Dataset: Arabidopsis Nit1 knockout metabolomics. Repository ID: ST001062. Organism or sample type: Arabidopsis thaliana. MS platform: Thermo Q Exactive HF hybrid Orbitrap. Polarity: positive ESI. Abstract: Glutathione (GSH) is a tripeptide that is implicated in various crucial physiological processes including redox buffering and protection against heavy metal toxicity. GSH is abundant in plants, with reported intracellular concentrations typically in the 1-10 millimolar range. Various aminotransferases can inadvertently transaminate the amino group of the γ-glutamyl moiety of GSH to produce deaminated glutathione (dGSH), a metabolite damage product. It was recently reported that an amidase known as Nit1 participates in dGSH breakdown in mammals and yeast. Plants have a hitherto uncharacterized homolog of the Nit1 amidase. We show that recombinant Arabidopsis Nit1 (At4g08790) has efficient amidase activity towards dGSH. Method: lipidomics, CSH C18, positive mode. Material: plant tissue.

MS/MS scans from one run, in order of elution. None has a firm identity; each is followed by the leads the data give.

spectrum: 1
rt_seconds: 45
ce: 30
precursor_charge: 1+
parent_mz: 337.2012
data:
  79.0541: 175  # C6H7+
  81.0699: 196  # C6H9+
  85.0651: 310  # C5H9O+
  93.0699: 119  # C7H9+
  95.0854: 56  # C7H11+
  99.0439: 125  # C5H7O2+
  99.0805: 57  # C6H11O+
  107.0855: 56  # C8H11+
  109.0649: 94  # C7H9O+
  111.0444: 99  # C6H7O2+
  111.0806: 292  # C7H11O+
  125.0960: 98  # C8H13O+
  127.0364: 137
  133.1013: 144  # C10H13+
  149.0963: 999  # C10H13O+
  153.0907: 194  # C9H13O2+
  171.1022: 298  # C9H15O3+
  273.2217: 92
Assignment: Ion C19H29O5+, likely [M+H]+ of C19H28O5; structure open.

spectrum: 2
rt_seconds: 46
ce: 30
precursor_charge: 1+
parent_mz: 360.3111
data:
  95.0857: 191  # C7H11+
  107.0854: 163  # C8H11+
  109.1012: 177  # C8H13+
  121.1015: 211  # C9H13+
  135.1170: 747  # C10H15+
  153.1274: 160  # C10H17O+
  191.1795: 707  # C14H23+
  212.8934: 999
  304.2032: 131
  315.1819: 114
  360.3135: 124  # precursor
Assignment: Best ion formula, uncertain: C20H42NO4+.
Ranked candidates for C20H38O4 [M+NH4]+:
  3-hexanoyloxytetradecanoic acid, CCCCCCCCCCCC(CC(=O)O)OC(=O)CCCCC: 6%
  8-hexanoyloxytetradecanoic acid, CCCCCCC(CCCCCCC(=O)O)OC(=O)CCCCC: 4%
  none of these: 90%

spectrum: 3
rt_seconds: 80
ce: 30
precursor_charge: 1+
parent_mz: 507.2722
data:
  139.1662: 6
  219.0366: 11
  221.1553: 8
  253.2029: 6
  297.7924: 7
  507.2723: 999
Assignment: The ion is C29H40NaO6+. This ion alone may not settle the call.

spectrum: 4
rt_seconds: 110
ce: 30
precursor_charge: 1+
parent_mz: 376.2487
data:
  149.0235: 999  # C8H5O3+
  167.0340: 616  # C8H7O4+
  249.1126: 192  # C14H17O4+
Assignment: Ion C22H34NO4+, likely [M+NH4]+ of C22H30O4; structure open. Class: Benzene and substituted derivatives.

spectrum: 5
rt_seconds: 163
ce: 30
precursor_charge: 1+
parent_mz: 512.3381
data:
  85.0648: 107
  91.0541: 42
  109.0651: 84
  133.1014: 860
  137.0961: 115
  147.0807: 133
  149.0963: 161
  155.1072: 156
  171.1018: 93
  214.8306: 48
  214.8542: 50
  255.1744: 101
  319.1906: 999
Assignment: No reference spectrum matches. Candidate ion formulas, none certain: C31H46NO5+ (score 0.84, explains 85%). Under C31H46NO5+: main product ions: 319.1906 C19H27O4+, 255.1744 C18H23O+, 171.1018 C9H15O3+, 155.1072 C9H15O2+, 149.0963 C10H13O+, 147.0807 C10H11O+, 137.0961 C9H13O+, 133.1014 C10H13+, 109.0651 C7H9O+, 91.0541 C7H7+, 85.0648 C5H9O+.

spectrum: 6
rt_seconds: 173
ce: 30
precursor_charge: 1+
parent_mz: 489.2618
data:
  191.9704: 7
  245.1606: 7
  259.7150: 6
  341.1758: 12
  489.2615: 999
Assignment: The ion is C29H38NaO5+. This ion alone may not settle the call.

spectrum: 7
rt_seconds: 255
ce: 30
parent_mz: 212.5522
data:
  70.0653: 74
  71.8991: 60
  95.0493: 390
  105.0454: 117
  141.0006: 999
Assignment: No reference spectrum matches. Formula: undetermined.

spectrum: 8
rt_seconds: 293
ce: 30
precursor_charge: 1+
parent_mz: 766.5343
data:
  71.0857: 61  # C5H11+
  79.0543: 64  # C6H7+
  81.0700: 218  # C6H9+
  83.0857: 90  # C6H11+
  85.1013: 52  # C6H13+
  93.0700: 87  # C7H9+
  95.0857: 239  # C7H11+
  97.1013: 69  # C7H13+
  107.0858: 61  # C8H11+
  109.1014: 134  # C8H13+
  121.1014: 93  # C9H13+
  123.1170: 56  # C9H15+
  135.1168: 73  # C10H15+
  265.2528: 40  # C18H33O+
  313.2741: 43  # C19H37O3+
  577.5194: 999  # C37H69O4+
  625.5195: 666
Assignment: Best ion formula, uncertain: C41H78NNaO8P+.

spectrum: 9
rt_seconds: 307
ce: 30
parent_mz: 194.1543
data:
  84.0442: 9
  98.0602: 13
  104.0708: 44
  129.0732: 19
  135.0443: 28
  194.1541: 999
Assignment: Best ion formula, uncertain: C12H20NO+. This spectrum alone may not be enough to confirm it.

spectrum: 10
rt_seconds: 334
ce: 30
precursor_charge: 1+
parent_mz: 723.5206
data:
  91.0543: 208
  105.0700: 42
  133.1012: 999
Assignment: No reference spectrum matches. Candidate ion formulas, none certain: C45H71O7+ (score 0.85, explains 100%). The first would be C45H70O7 as [M+H]+. Under C45H71O7+: assigned ions: 133.1012 C10H13+, 105.0700 C8H9+, 91.0543 C7H7+.

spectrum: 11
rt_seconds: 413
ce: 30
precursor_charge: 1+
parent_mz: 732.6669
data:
  81.0700: 999  # C6H9+
  93.0701: 269  # C7H9+
  95.0856: 676  # C7H11+
  105.0700: 243  # C8H9+
  107.0856: 326  # C8H11+
  109.1012: 475  # C8H13+
  119.0855: 274  # C9H11+
  121.1014: 434  # C9H13+
  123.1166: 213  # C9H15+
  133.1011: 187  # C10H13+
  135.1170: 281  # C10H15+
  147.1170: 249  # C11H15+
  149.1328: 267  # C11H17+
  159.1178: 137  # C12H15+
  161.1329: 170  # C12H17+
  163.1489: 130  # C12H19+
  173.1342: 132
  175.1495: 131
Assignment: Ion C50H86NO2+, likely [M+NH4]+ of C50H82O2; structure open.

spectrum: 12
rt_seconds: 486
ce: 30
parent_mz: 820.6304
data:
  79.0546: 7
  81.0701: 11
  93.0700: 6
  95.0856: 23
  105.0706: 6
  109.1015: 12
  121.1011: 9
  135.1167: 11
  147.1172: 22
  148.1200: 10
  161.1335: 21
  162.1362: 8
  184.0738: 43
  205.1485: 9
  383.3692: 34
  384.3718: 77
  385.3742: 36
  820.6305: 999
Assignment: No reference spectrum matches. Formula: undetermined. By mass alone: 147.1172 C11H15+, 135.1167 C10H15+, 121.1011 C9H13+, 109.1015 C8H13+, 95.0856 C7H11+, 93.0700 C7H9+, 81.0701 C6H9+, 79.0546 C6H7+.

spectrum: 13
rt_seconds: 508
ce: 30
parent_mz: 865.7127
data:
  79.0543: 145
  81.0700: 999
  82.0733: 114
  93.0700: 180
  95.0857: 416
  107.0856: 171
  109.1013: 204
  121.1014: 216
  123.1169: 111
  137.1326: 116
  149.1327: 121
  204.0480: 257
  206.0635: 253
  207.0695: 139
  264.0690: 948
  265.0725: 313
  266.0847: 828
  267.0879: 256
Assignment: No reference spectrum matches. Formula: undetermined. By mass alone: 149.1327 C11H17+, 137.1326 C10H17+, 123.1169 C9H15+, 121.1014 C9H13+, 109.1013 C8H13+, 107.0856 C8H11+, 95.0857 C7H11+, 93.0700 C7H9+, 81.0700 C6H9+, 79.0543 C6H7+. The spectrum may be mixed.

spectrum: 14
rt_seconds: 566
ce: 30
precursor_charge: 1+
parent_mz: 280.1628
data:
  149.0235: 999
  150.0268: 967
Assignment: Tentatively Dibutyl phthalate, CCCCOC(=O)c1ccccc1C(=O)OCCCC or a related isomer (C16H22O4, [M+H]+). Class: Benzene and substituted derivatives. What was isolated is the M+1 isotope of that ion.

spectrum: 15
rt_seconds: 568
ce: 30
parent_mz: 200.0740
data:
  95.0493: 74  # C6H7O+
  105.0447: 18
  107.0729: 45  # C7H9N+•
  141.0006: 239  # C6H5O2S+
  158.0271: 143  # C6H8NO2S+
  182.0632: 395  # C9H12NOS+
  200.0739: 999  # precursor
Assignment: Best ion formula, uncertain: C9H14NO2S+.

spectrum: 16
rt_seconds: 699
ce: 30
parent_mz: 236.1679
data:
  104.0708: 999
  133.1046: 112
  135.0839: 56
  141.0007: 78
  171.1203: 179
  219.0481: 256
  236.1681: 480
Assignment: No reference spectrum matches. Candidate ion formulas, none certain: C11H26NO2S+ (score 0.57, explains 69%). Under C11H26NO2S+: peaks explained: 171.1203 C10H19S+, 135.0839 C6H15OS+, 133.1046 C7H17S+, 104.0708 C4H10NO2+.

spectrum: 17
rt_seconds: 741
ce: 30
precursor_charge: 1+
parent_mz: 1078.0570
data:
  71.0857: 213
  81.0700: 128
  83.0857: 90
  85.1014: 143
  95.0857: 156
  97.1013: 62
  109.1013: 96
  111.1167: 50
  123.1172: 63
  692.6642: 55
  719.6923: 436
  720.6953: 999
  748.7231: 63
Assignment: The ion is C69H138NO6+. Class: Glycerolipids. What was isolated is the M+1 isotope of that ion.

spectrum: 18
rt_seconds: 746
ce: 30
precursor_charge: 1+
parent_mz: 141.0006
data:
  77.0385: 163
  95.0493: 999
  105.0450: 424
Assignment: The ion is C6H5O2S+. Some main peaks are unassigned, so the spectrum may be mixed.
